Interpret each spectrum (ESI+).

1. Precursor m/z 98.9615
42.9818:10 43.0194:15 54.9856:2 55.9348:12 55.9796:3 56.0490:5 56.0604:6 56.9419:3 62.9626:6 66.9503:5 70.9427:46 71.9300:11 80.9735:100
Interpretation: Likely inorganic or metal-containing ion. tR 40.2 min.

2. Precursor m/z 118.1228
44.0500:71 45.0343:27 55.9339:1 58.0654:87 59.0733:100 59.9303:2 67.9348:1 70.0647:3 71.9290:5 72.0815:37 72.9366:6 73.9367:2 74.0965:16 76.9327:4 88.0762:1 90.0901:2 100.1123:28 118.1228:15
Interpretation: Likely N,N-Diethylethanolamine, CCN(CC)CCO (C6H15NO, [M+H]+). Class: Organonitrogen compounds. tR 40.3 min.
Candidates for C6H15NO [M+H]+, with the chance of each: N,N-Diethylethanolamine, CCN(CC)CCO (80%) | none of these (20%)

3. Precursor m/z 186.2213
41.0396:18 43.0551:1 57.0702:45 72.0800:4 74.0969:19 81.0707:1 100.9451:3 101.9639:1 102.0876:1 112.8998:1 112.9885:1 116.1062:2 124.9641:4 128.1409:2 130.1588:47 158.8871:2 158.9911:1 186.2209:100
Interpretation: Ion formula probably C12H28N+. This spectrum alone may not be enough to confirm it. tR 40.4 min.

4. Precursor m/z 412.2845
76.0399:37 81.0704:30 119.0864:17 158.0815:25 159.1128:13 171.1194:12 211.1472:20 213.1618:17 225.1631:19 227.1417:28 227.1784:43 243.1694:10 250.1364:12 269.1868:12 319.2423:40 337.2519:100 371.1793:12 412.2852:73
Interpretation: Ion formula probably C26H38NO3+. Possibly formed in the source. tR 40.6 min.

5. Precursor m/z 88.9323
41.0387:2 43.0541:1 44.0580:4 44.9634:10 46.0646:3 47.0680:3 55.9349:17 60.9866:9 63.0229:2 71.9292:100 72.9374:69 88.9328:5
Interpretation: Likely inorganic or metal-containing ion. tR 40.6 min.

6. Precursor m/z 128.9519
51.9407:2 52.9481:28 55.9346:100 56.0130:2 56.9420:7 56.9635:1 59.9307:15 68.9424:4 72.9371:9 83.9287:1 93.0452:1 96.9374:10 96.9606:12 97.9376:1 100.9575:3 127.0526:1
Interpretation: Likely inorganic or metal-containing ion. tR 40.7 min.

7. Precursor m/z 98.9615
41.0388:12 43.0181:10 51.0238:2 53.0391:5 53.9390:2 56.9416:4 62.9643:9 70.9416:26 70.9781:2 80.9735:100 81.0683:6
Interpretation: Likely inorganic or metal-containing ion. tR 40.7 min.

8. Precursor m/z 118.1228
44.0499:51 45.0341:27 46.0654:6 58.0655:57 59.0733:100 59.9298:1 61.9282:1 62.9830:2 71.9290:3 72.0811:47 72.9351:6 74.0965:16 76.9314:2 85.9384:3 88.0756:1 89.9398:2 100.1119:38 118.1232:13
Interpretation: Likely N,N-Diethylethanolamine, CCN(CC)CCO (C6H15NO, [M+H]+). Class: Organonitrogen compounds. tR 40.8 min.
Candidates for C6H15NO [M+H]+, with the chance of each: N,N-Diethylethanolamine, CCN(CC)CCO (80%) | none of these (20%)

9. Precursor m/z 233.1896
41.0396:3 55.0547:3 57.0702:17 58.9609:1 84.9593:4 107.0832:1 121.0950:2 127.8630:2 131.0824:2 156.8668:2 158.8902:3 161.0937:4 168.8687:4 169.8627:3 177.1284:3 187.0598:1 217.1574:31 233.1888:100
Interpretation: Ion formula probably C16H25O+. This spectrum alone may not be enough to confirm it. tR 40.8 min.

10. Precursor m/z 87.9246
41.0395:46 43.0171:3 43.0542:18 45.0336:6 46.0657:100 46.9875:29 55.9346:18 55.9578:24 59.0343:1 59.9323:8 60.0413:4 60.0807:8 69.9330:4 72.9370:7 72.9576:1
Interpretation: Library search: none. No formula scored well. tR 40.9 min.

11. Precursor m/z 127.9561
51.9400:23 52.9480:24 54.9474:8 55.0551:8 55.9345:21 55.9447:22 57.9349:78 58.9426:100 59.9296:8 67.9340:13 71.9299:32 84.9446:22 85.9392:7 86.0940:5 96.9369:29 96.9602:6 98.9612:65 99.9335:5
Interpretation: Likely inorganic or metal-containing ion. tR 41.1 min.

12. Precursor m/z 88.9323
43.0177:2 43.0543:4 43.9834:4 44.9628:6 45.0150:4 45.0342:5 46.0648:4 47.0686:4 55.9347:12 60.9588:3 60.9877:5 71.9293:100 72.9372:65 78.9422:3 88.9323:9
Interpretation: Likely inorganic or metal-containing ion. tR 41.1 min.

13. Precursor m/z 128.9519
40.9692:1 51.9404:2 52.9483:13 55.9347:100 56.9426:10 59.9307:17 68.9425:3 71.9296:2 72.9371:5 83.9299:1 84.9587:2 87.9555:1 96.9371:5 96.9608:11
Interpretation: Likely inorganic or metal-containing ion. tR 41.3 min.

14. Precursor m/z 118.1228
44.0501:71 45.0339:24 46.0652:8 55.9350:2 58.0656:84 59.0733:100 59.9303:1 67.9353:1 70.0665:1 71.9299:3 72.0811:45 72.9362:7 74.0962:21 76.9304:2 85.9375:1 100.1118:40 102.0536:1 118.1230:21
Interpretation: Likely N,N-Diethylethanolamine, CCN(CC)CCO (C6H15NO, [M+H]+). Class: Organonitrogen compounds. tR 41.3 min.
Candidates for C6H15NO [M+H]+, with the chance of each: N,N-Diethylethanolamine, CCN(CC)CCO (80%) | none of these (20%)

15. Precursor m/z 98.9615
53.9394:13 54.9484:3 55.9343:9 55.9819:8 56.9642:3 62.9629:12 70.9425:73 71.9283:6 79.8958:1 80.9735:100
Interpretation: Likely inorganic or metal-containing ion. tR 41.3 min.

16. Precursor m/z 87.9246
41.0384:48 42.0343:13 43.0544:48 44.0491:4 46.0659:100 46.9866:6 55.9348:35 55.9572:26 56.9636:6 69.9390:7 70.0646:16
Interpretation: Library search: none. No formula scored well. tR 41.5 min.

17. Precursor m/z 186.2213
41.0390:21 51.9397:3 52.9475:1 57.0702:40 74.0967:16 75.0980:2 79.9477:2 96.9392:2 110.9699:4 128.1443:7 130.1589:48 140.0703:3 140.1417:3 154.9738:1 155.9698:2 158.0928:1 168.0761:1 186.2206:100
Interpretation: Ion formula probably C12H28N+. This spectrum alone may not be enough to confirm it. tR 41.5 min.

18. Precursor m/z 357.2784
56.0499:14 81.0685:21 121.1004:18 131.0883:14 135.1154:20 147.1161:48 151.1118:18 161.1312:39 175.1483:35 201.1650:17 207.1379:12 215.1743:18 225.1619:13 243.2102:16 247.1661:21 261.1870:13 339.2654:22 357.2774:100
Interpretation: Composition C24H37O2+; not identified further. tR 41.5 min.

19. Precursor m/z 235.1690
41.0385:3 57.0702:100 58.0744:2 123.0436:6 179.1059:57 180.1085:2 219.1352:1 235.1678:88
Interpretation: Likely 3,5-Ditert-butyl-4-hydroxybenzaldehyde, CC(C)(C)c1cc(C=O)cc(C(C)(C)C)c1O (C15H22O2, [M+H]+). tR 41.8 min.
Candidates for C15H22O2 [M+H]+, with the chance of each: 3,5-Ditert-butyl-4-hydroxybenzaldehyde, CC(C)(C)c1cc(C=O)cc(C(C)(C)C)c1O (88%) | 3,5-Di-tert-butylsalicylaldehyde, CC(C)(C)c1cc(C=O)c(O)c(C(C)(C)C)c1 (6%) | none of these (6%)

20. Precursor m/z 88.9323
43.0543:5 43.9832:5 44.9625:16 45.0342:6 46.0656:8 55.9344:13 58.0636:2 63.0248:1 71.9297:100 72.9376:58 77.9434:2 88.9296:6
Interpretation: Likely inorganic or metal-containing ion. tR 41.9 min.

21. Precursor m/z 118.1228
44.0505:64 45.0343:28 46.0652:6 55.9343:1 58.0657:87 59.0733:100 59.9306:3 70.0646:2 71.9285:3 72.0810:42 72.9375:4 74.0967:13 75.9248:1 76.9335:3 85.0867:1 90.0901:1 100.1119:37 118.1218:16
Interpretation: Likely N,N-Diethylethanolamine, CCN(CC)CCO (C6H15NO, [M+H]+). Class: Organonitrogen compounds. tR 41.9 min.
Candidates for C6H15NO [M+H]+, with the chance of each: N,N-Diethylethanolamine, CCN(CC)CCO (80%) | none of these (20%)

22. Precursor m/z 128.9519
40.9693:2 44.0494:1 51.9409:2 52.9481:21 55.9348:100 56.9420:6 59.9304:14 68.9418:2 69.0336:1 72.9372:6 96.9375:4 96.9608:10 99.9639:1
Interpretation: Likely inorganic or metal-containing ion. tR 41.9 min.

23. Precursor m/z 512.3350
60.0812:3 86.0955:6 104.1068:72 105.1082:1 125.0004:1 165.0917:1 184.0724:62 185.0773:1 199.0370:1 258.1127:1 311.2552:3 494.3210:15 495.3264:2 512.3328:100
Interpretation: Tentatively the lipid LPC 16:0;O (C24H50NO8P, [M+H]+). tR 41.9 min.

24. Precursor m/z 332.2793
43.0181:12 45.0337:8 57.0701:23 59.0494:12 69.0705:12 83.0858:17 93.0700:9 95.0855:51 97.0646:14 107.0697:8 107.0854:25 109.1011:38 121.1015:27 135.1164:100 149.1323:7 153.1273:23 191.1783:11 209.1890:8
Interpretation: C18H38NO4+; most likely C18H34O4 as [M+NH4]+. No structure assigned. tR 42.0 min.
Candidates for C18H34O4 [M+NH4]+, with the chance of each: CC(C)CC(C)(C#CC(C)(CC(C)C)OCCO)OCCO (29%) | none of these (71%)

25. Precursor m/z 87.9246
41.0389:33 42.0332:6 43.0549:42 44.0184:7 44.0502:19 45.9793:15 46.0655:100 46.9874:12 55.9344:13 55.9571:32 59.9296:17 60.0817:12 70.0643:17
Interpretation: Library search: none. No formula scored well. Mass differences fit CO to 59.9296. tR 42.2 min.

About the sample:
Source: Homo sapiens
MS platform: 6545 Q-TOF LC/MS
Title: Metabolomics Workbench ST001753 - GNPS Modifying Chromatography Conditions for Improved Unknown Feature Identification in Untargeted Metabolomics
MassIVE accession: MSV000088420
